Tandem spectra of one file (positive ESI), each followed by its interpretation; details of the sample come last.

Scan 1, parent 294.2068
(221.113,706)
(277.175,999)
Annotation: Tentative composition C17H28NO3+. Much of the strong signal is not assigned to this ion. Retention time: 684 s.

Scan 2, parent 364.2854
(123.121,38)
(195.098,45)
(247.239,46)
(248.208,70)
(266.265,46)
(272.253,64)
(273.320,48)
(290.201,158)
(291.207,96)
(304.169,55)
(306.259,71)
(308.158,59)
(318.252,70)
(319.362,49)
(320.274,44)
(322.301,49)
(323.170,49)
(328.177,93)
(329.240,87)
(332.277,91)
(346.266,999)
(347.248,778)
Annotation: Tentative composition C22H38NO3+. A better scan would help confirm this. Retention time: 693 s.

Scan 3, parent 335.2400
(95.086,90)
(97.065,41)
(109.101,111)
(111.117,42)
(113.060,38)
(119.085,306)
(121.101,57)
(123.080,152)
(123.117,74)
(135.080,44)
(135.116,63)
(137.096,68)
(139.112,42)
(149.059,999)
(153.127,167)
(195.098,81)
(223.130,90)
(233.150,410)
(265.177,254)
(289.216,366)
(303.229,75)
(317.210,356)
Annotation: Small ions: 135.116 C10H15+, 123.117 C9H15+, 121.101 C9H13+, 119.085 C9H11+, 109.101 C8H13+, 95.086 C7H11+. No confident formula. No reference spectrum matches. Retention time: 694 s.

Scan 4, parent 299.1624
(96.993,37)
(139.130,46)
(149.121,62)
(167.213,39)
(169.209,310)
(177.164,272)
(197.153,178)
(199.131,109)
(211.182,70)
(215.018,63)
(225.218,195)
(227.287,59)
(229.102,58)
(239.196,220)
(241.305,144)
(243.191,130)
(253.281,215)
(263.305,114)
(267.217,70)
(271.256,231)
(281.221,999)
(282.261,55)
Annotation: Tentative composition C17H24NaO3+. Another ion of the same compound would help confirm this. Much of the strong signal is not assigned to this ion. Retention time: 703 s.

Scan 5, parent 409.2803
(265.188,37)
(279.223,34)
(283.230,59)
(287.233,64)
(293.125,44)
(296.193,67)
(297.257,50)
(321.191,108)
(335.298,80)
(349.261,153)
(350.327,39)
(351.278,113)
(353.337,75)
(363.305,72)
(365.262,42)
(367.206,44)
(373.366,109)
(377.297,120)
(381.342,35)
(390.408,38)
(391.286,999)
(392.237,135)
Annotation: Tentative composition C21H37N4O4+. Another ion of the same compound would help confirm this. Much of the strong signal is not assigned to this ion. Retention time: 705 s.

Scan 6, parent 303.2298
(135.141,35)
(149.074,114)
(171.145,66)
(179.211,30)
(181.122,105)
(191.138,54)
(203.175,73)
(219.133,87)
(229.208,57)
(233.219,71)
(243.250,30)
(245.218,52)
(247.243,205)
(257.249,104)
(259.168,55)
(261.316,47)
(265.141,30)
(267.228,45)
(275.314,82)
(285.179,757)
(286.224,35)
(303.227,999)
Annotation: Tentative composition C18H32NaO2+. Another ion of the same compound would help confirm this. Retention time: 710 s.

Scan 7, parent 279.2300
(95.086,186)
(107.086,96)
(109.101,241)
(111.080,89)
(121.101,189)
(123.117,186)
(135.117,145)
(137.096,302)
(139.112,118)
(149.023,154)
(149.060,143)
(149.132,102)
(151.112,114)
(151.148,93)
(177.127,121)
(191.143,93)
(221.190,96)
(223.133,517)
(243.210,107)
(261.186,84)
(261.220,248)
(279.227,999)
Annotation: Ion formula C18H31O2+; adduct and structure open. Confidence 1.00. Retention time: 711 s.
Peaks: m/z 95.086 C7H11+ (C11H20O2 lost) | m/z 107.086 C8H11+ (C10H20O2 lost) | m/z 109.101 C8H13+ (C10H18O2 lost) | m/z 111.080 C7H11O+ (C11H20O lost) | m/z 121.101 C9H13+ (C9H18O2 lost) | m/z 123.117 C9H15+ (C9H16O2 lost) | m/z 135.117 C10H15+ (C8H16O2 lost) | m/z 137.096 C9H13O+ (C9H18O lost) | m/z 139.112 C9H15O+ (C9H16O lost) | m/z 149.132 C11H17+ (C7H14O2 lost) | m/z 151.112 C10H15O+ (C8H16O lost) | m/z 151.148 C11H19+ (C7H12O2 lost) | m/z 177.127 C12H17O+ (C6H14O lost) | m/z 191.143 C13H19O+ (C5H12O lost) | m/z 221.190 C15H25O+ (C3H6O lost) | m/z 243.210 C18H27+ (2 H2O lost) | m/z 261.220 C18H29O+ (H2O lost)

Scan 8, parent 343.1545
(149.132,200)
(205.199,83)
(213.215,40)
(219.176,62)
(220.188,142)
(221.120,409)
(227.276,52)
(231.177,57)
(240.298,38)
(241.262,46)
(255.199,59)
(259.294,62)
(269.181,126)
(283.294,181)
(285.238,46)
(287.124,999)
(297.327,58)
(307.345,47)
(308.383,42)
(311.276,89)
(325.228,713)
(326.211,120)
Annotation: Tentative composition C20H23O5+. Much of the strong signal is not assigned to this ion. Retention time: 714 s.

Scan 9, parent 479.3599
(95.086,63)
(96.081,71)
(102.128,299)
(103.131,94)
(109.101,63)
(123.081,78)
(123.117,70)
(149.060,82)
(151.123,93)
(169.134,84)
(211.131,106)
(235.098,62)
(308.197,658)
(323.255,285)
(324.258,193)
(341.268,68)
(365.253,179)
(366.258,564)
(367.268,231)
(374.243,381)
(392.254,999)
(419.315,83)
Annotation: Small ions: 151.123 C9H15N2+, 123.117 C9H15+, 109.101 C8H13+, 102.128 C6H16N+, 96.081 C6H10N+, 95.086 C7H11+. No confident formula. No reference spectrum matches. Retention time: 716 s.

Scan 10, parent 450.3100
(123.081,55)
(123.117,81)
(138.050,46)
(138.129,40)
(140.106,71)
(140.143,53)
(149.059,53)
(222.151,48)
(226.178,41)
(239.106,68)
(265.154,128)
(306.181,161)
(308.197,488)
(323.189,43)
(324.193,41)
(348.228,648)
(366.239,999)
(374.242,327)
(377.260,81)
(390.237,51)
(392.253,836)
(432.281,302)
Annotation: Small ions: 140.143 C9H18N+, 123.117 C9H15+. No confident formula. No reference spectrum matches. Retention time: 717 s.

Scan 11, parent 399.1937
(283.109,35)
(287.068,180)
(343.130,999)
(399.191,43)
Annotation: Neutral losses: C4H8 to 343.130. Candidate ion formulas, none certain: C20H32O6P+, score 0.21. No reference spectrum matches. Retention time: 719 s.

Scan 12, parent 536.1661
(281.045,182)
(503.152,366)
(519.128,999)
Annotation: Likely siloxane background ion. A better scan would help confirm this. Confidence 0.93. Retention time: 721 s.

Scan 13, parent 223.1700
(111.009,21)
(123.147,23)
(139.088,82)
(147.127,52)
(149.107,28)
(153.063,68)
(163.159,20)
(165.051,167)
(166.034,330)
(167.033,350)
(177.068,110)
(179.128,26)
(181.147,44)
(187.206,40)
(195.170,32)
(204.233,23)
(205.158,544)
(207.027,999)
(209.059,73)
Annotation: Likely siloxane background ion. A better scan would help confirm this. Confidence 0.93. Retention time: 726 s.

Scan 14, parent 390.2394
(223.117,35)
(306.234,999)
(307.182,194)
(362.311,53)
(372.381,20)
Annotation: Tentative composition C21H32N3O4+. A better scan would help confirm this. Much of the strong signal is not assigned to this ion. Retention time: 733 s.

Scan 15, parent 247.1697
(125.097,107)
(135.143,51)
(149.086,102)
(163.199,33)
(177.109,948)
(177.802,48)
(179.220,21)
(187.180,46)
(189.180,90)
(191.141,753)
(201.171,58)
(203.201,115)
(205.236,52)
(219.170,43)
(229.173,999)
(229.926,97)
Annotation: Ion formula C16H23O2+; adduct and structure open. A better scan would help confirm this. Much of the strong signal is not assigned to this ion. Retention time: 734 s.

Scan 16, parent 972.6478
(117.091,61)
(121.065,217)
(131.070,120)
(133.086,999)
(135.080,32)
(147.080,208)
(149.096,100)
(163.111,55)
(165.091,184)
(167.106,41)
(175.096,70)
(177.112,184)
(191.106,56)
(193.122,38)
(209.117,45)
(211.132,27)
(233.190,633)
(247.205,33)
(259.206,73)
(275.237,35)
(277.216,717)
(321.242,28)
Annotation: Likely formula C48H90O18 ([M+NH4]+, ion C48H94NO18+). Confidence 0.71. Retention time: 734 s.
Chance of each structure for C48H90O18 [M+NH4]+: CC(C)(C)CC(C)(C)c1ccc(OCCOCCOCCOCCOCCOCCOCCOCCOCCOCCOCCOCCOCCOCCOCCOCCOCCO)cc1, p=20% | CCCCCCCCc1ccc(OCCOCCOCCOCCOCCOCCOCCOCCOCCOCCOCCOCCOCCOCCOCCOCCOCCO)cc1, p=18% | none of these, p=62%
Peaks: m/z 117.091 C6H13O2+ | m/z 121.065 C8H9O+ | m/z 131.070 C6H11O3+ | m/z 133.086 C6H13O3+ | m/z 147.080 C10H11O+ | m/z 149.096 C10H13O+ | m/z 163.111 C11H15O+ | m/z 165.091 C10H13O2+ | m/z 167.106 C10H15O2+ | m/z 175.096 C8H15O4+ | m/z 177.112 C8H17O4+ | m/z 191.106 C12H15O2+ | m/z 209.117 C12H17O3+ | m/z 233.190 C16H25O+ | m/z 259.206 C18H27O+ | m/z 277.216 C18H29O2+

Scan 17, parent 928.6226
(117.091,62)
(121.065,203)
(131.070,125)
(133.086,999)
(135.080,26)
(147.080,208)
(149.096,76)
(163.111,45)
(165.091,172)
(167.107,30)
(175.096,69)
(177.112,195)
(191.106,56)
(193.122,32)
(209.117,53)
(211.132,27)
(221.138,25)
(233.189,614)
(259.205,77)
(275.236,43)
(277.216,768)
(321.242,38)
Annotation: Tentatively CCCCCCCCc1ccc(OCCOCCOCCOCCOCCOCCOCCOCCOCCOCCOCCOCCOCCOCCOCCOCCO)cc1 or a related isomer (C46H86O17, [M+NH4]+). Confidence 0.50. Retention time: 735 s.
Chance of each structure for C46H86O17 [M+NH4]+: CC(C)(C)CC(C)(C)c1ccc(OCCOCCOCCOCCOCCOCCOCCOCCOCCOCCOCCOCCOCCOCCOCCOCCO)cc1, p=27% | CCCCCCCCc1ccc(OCCOCCOCCOCCOCCOCCOCCOCCOCCOCCOCCOCCOCCOCCOCCOCCO)cc1, p=13% | none of these, p=60%
Peaks: m/z 117.091 C6H13O2+ | m/z 121.065 C8H9O+ | m/z 131.070 C6H11O3+ | m/z 133.086 C6H13O3+ | m/z 147.080 C10H11O+ | m/z 149.096 C10H13O+ | m/z 163.111 C11H15O+ | m/z 165.091 C10H13O2+ | m/z 175.096 C8H15O4+ | m/z 177.112 C8H17O4+ | m/z 191.106 C12H15O2+ | m/z 209.117 C12H17O3+ | m/z 233.189 C16H25O+ | m/z 259.205 C18H27O+ | m/z 275.236 C19H31O+ | m/z 277.216 C18H29O2+

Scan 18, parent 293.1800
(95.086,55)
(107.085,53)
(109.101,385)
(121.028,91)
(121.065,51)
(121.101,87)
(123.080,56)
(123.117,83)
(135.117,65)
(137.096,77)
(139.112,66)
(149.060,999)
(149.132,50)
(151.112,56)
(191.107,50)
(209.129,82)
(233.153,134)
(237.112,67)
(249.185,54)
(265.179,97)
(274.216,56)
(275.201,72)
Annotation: Small ions: 149.132 C11H17+, 135.117 C10H15+, 123.117 C9H15+, 121.101 C9H13+, 109.101 C8H13+, 107.085 C8H11+, 95.086 C7H11+. No confident formula. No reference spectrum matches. Retention time: 736 s.

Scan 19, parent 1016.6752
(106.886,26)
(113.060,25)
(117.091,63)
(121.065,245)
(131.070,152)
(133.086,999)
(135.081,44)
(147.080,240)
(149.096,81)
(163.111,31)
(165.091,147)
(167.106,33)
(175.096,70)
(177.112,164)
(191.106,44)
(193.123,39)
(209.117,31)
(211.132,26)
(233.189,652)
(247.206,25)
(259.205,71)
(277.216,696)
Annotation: Likely formula C50H94O19 ([M+NH4]+, ion C50H98NO19+). Confidence 0.73. Retention time: 737 s.
Chance of each structure for C50H94O19 [M+NH4]+: CC(C)(C)CC(C)(C)c1ccc(OCCOCCOCCOCCOCCOCCOCCOCCOCCOCCOCCOCCOCCOCCOCCOCCOCCOCCO)cc1, p=16% | CCCCCCCCc1ccc(OCCOCCOCCOCCOCCOCCOCCOCCOCCOCCOCCOCCOCCOCCOCCOCCOCCOCCO)cc1, p=16% | none of these, p=68%
Peaks: m/z 117.091 C6H13O2+ | m/z 121.065 C8H9O+ | m/z 131.070 C6H11O3+ | m/z 133.086 C6H13O3+ | m/z 135.081 C9H11O+ | m/z 147.080 C10H11O+ | m/z 149.096 C10H13O+ | m/z 165.091 C10H13O2+ | m/z 175.096 C8H15O4+ | m/z 177.112 C8H17O4+ | m/z 191.106 C12H15O2+ | m/z 233.189 C16H25O+ | m/z 259.205 C18H27O+ | m/z 277.216 C18H29O2+

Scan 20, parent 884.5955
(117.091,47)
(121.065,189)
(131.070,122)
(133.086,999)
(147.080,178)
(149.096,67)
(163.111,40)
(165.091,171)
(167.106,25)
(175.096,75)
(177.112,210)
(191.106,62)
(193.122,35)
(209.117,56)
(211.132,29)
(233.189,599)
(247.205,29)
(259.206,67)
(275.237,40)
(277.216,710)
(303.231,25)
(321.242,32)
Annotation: Likely formula C44H82O16 ([M+NH4]+, ion C44H86NO16+). Confidence 0.72. Retention time: 739 s.
Chance of each structure for C44H82O16 [M+NH4]+: CC(C)(C)CC(C)(C)c1ccc(OCCOCCOCCOCCOCCOCCOCCOCCOCCOCCOCCOCCOCCOCCOCCO)cc1, p=31% | CCCCCCCCc1ccc(OCCOCCOCCOCCOCCOCCOCCOCCOCCOCCOCCOCCOCCOCCOCCO)cc1, p=12% | none of these, p=57%
Peaks: m/z 117.091 C6H13O2+ | m/z 121.065 C8H9O+ | m/z 131.070 C6H11O3+ | m/z 133.086 C6H13O3+ | m/z 147.080 C10H11O+ | m/z 149.096 C10H13O+ | m/z 165.091 C10H13O2+ | m/z 175.096 C8H15O4+ | m/z 177.112 C8H17O4+ | m/z 191.106 C12H15O2+ | m/z 209.117 C12H17O3+ | m/z 233.189 C16H25O+ | m/z 259.206 C18H27O+ | m/z 277.216 C18H29O2+

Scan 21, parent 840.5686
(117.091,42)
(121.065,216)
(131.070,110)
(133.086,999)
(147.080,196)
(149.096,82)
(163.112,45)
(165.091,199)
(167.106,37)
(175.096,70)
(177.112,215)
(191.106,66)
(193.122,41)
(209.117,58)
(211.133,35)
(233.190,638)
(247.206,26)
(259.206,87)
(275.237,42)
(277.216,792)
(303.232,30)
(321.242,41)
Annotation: Tentatively Triton X-100.14, CC(C)(C)CC(C)(C)c1ccc(OCCOCCOCCOCCOCCOCCOCCOCCOCCOCCOCCOCCOCCOCCO)cc1 or a related isomer (C42H78O15, [M+NH4]+). Confidence 0.51. Retention time: 749 s.
Chance of each structure for C42H78O15 [M+NH4]+: Triton X-100.14, CC(C)(C)CC(C)(C)c1ccc(OCCOCCOCCOCCOCCOCCOCCOCCOCCOCCOCCOCCOCCOCCO)cc1, p=35% | CCCCCCCCc1ccc(OCCOCCOCCOCCOCCOCCOCCOCCOCCOCCOCCOCCOCCOCCO)cc1, p=15% | none of these, p=50%
Peaks: m/z 117.091 C6H13O2+ | m/z 121.065 C8H9O+ | m/z 131.070 C6H11O3+ | m/z 133.086 C6H13O3+ | m/z 147.080 C10H11O+ | m/z 149.096 C10H13O+ | m/z 163.112 C11H15O+ | m/z 165.091 C10H13O2+ | m/z 175.096 C8H15O4+ | m/z 177.112 C8H17O4+ | m/z 191.106 C12H15O2+ | m/z 193.122 C12H17O2+ | m/z 209.117 C12H17O3+ | m/z 233.190 C16H25O+ | m/z 259.206 C18H27O+ | m/z 275.237 C19H31O+ | m/z 277.216 C18H29O2+ | m/z 321.242 C20H33O3+

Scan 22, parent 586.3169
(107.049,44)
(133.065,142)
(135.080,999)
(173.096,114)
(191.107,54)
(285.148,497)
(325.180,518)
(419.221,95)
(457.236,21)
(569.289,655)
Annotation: Tentatively CC(C)(c1ccc(O)cc1)c1ccc(OCC(O)COc2ccc(C(C)(C)c3ccc(OCC4CO4)cc3)cc2)cc1 or a related isomer (C36H40O6, [M+NH4]+). Likely class: Benzene and substituted derivatives. Confidence 0.50. Retention time: 757 s.
Chance of each structure for C36H40O6 [M+NH4]+: CC(C)(c1ccc(O)cc1)c1ccc(OCC(O)COc2ccc(C(C)(C)c3ccc(OCC4CO4)cc3)cc2)cc1, p=22% | CC1(C)c2ccc(cc2)OCC(O)COc2ccc(cc2)C(C)(C)c2ccc(cc2)OCC(O)COc2ccc1cc2, p=22% | none of these, p=56%
Peaks: m/z 107.049 C7H7O+ | m/z 133.065 C9H9O+ | m/z 135.080 C9H11O+ | m/z 173.096 C12H13O+ | m/z 191.107 C12H15O2+ | m/z 285.148 C18H21O3+ | m/z 325.180 C21H25O3+ | m/z 419.221 C27H31O4+ (C9H13NO2 lost) | m/z 569.289 C36H41O6+ (NH3 lost)

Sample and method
Sample origin: Homo sapiens
Instrument: LTQ Orbitrap Velos
Treatment: mock infection (control)
Method: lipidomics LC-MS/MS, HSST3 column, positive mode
Material: primary lung fibroblasts
Time: 48 h
Dataset: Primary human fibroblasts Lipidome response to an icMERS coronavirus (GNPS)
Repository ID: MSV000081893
